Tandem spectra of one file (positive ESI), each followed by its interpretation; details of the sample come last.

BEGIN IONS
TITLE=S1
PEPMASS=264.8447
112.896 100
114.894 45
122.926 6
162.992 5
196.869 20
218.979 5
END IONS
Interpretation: Reads as inorganic or metal-containing ion. tR 38 s.

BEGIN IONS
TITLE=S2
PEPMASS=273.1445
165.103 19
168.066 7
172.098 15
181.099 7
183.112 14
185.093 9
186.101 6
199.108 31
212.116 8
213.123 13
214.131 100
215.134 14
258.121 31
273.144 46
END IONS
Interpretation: Neutral losses: C2H4O2 to 213.123. Peaks explained: 199.108 C9H15N2O3+, 165.103 C9H13N2O+. [M+H]+ of C12H20N2O5; best candidate, uncertain: CCNC1=C(OC)C(=NCC(=O)O)CC(O)(CO)C1. Class: Carboxylic acids and derivatives. tR 43 s.
Ranked candidates for C12H20N2O5 [M+H]+: 0.55 CCNC1=C(OC)C(=NCC(=O)O)CC(O)(CO)C1 | 0.45 something else

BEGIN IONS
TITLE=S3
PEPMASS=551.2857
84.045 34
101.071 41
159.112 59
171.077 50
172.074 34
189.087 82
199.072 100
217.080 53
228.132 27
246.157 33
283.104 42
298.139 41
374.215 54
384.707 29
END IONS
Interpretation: Fragments with one fitting formula: 101.071 C4H9N2O+, 84.045 C4H6NO+. Often a marker: 84.045 (glutamate or glutamine fragment); isomers are possible. tR 198 s.

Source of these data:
Species: Kyphosus sandwicensis
Instrument: maXis
Study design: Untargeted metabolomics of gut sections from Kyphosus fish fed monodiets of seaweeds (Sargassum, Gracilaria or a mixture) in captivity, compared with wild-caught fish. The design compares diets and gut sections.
Preparation in this study: Gut section extracts analysed by untargeted LC-MS/MS on a maXis qTOF instrument; extraction blanks included.
Run details: setting: farmed; treatment: mixed Sargassum and Gracilaria diet; material: stomach
Project: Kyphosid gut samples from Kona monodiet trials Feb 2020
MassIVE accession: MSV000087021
